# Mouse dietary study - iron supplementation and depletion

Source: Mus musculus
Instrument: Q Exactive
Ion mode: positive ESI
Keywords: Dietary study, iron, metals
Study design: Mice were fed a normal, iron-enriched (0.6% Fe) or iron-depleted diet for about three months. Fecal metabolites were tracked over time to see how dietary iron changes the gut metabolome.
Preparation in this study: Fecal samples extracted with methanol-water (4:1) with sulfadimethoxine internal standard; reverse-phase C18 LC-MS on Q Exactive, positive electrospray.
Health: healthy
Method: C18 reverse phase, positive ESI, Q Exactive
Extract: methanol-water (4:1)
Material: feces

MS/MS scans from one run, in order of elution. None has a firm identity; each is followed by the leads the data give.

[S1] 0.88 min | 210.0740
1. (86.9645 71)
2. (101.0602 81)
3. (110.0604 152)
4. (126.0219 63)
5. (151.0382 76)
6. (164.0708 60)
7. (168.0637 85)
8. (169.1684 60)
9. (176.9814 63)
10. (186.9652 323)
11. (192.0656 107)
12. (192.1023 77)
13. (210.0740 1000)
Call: Losses from the precursor: C2H2O to 168.0637. Small ions: 110.0604 C6H8NO+, 101.0602 C5H9O2+. No confident formula. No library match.

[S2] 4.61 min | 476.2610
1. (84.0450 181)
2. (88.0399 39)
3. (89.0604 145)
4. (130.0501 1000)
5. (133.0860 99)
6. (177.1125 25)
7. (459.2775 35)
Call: Small ions: 130.0501 C5H8NO3+, 89.0604 C4H9O2+, 84.0450 C4H6NO+. No confident formula. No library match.

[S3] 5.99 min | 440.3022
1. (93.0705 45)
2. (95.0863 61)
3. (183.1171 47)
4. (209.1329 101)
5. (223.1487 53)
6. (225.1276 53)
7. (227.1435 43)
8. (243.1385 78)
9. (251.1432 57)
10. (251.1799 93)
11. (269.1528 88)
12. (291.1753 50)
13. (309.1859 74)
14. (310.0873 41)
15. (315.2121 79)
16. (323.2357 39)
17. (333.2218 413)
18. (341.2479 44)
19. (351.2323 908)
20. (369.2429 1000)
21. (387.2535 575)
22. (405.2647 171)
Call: C24H42NO6+; most likely C24H38O6 as [M+NH4]+. No structure assigned. Estimated probability 0.87.
Candidates for C24H38O6 [M+NH4]+, with the chance of each: 0.15 CC(CCC(=O)O)C1CCC2C3C(=O)C(O)C4CC(O)CCC4(C)C3CC(O)C12C; 0.11 CC(CCC(=O)O)C1CCC2C3C(O)CC4CC(O)CCC4(C)C3C(=O)C(O)C12C; 0.05 CC(CCC(=O)O)C1CCC2C3C(O)CC4CC(=O)C(O)CC4(C)C3CC(O)C12C; 0.69 something else

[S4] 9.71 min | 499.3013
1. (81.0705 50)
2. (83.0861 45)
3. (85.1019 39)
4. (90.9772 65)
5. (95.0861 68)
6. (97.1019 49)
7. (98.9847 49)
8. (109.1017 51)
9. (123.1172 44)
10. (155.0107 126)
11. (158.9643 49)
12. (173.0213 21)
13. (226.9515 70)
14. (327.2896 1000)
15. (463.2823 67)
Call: Assigned ions: 327.2896 C20H39O3+, 155.0107 C3H8O5P+. A weak lead: LPG 17:0, C23H47O9P, [M+H]+. Estimated probability 0.92.

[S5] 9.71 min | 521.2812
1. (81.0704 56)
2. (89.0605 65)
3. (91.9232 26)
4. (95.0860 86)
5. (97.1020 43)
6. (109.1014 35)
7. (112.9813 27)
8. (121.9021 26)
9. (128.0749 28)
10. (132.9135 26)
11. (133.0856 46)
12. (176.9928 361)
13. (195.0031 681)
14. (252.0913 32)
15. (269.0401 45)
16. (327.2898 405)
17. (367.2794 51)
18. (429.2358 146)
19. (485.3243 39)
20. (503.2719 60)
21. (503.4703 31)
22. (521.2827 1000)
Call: Small ions: 109.1014 C8H13+, 97.1020 C7H13+, 95.0860 C7H11+, 89.0605 C4H9O2+, 81.0704 C6H9+. Tentative formulas, best first: C24H46N2O6PS+ 0.10. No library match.

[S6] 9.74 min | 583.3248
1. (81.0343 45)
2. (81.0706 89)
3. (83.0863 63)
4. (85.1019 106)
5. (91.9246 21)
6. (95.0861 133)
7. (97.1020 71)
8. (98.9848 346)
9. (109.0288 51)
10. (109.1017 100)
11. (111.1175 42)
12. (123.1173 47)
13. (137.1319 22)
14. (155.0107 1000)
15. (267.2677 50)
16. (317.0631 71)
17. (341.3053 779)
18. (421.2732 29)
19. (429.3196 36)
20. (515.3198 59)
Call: Probably LPI 18:0, C27H53O12P, as [M+H-H2O]+. Estimated probability 0.80.

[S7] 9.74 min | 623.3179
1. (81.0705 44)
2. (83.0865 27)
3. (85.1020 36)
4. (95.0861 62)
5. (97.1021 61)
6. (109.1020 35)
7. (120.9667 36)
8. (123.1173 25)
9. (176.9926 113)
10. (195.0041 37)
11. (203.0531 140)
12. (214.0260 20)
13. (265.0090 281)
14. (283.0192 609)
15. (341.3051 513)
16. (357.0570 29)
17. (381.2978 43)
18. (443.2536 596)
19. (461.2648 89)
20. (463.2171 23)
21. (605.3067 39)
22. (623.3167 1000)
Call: Losses from the precursor: C6H10O5 to 461.2648. Probably LPI 18:0, C27H53O12P, as [M+Na]+. Estimated probability 0.73.

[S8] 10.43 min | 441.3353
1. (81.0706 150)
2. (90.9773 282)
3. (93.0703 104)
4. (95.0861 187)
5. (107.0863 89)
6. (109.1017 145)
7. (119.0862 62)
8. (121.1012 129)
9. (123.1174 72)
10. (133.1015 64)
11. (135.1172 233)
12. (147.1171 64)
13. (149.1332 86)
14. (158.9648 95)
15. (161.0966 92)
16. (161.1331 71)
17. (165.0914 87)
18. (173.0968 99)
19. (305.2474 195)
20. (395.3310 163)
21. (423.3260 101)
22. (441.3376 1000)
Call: Losses from the precursor: H2O to 423.3260, CH2O2 to 395.3310. Fragment formulas: 395.3310 C28H43O+, 135.1172 C10H15+, 121.1012 C9H13+, 109.1017 C8H13+, 95.0861 C7H11+, 81.0706 C6H9+. Composition C29H45O3+; not identified further. Class: Steroids and steroid derivatives. Estimated probability 1.00.

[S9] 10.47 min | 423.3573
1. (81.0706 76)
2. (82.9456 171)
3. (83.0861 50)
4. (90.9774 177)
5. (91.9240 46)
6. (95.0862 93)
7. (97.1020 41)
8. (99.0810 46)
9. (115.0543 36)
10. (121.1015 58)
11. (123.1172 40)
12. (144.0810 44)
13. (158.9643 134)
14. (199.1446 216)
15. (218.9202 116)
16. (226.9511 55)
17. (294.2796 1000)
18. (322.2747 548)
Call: Fragments: 322.2747 C20H36NO2+, 294.2796 C19H36NO+, 199.1446 C10H19N2O2+, 95.0862 C7H11+. Tentative composition C25H47N2O3+. Estimated probability 0.77.

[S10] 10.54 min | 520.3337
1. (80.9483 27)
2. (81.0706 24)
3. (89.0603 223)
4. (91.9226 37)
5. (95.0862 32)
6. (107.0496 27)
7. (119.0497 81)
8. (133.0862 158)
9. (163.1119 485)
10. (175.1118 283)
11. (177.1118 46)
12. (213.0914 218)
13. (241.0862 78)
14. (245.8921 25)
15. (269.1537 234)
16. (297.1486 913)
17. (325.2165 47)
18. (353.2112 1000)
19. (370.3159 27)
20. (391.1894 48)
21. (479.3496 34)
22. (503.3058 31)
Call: Tentative composition C22H50NO12+. This spectrum alone may not be enough to confirm it. Some main peaks are unassigned, so the spectrum may be mixed.

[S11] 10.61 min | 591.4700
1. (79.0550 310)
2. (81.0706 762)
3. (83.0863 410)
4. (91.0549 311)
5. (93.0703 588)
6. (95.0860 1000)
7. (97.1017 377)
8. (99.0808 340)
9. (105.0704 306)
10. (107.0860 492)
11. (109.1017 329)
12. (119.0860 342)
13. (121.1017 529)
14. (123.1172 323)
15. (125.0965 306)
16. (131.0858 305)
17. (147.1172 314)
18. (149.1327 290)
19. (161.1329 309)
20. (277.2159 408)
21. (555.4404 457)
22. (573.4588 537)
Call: Small ions: 121.1017 C9H13+, 107.0860 C8H11+, 95.0860 C7H11+, 93.0703 C7H9+, 81.0706 C6H9+. Tentative formulas, best first: C30H63N4O7+ 0.12. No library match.

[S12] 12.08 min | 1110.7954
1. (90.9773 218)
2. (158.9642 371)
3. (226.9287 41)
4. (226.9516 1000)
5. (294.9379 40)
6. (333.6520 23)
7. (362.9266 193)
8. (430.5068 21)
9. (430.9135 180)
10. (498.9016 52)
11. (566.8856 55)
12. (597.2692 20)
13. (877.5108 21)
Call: Likely salt cluster ion: C16H12O28F6Na15+. Estimated probability 0.89.
